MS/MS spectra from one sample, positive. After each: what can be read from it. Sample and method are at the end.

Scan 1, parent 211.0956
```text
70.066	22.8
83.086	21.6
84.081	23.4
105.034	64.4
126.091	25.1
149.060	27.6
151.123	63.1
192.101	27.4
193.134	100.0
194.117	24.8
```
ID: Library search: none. No formula scored well. Low-mass fragments fit 83.086 C6H11+, 70.066 C4H8N+. Retention time: 65 s.

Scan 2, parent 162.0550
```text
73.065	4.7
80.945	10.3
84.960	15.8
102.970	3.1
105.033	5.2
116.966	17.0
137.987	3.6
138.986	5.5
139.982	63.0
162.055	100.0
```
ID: Reads as magnesium adduct ion (MgC3H12N3OS+). Retention time: 66 s.

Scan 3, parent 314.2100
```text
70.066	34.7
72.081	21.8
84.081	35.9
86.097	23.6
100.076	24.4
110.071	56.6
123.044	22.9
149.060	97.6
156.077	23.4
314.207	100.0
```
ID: Best ion formula, uncertain: C15H28N3O4+. Retention time: 66 s.
Peak assignments: 70.066 C4H8N+ | 72.081 C4H10N+ | 84.081 C5H10N+ | 86.097 C5H12N+ | 100.076 C5H10NO+ | 110.071 C5H8N3+ | 123.044 C7H7O2+ (loss of C8H21N3O2) | 149.060 C9H9O2+ (loss of C6H19N3O2) | 156.077 C6H10N3O2+ (loss of C9H18O2) | 314.207 precursor

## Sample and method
Organism or sample type: Rattus norvegicus
Mass spectrometer: Q Exactive
Material: feces
Project: ONR RatStudy
Tags: Sleep Deprivation
MassIVE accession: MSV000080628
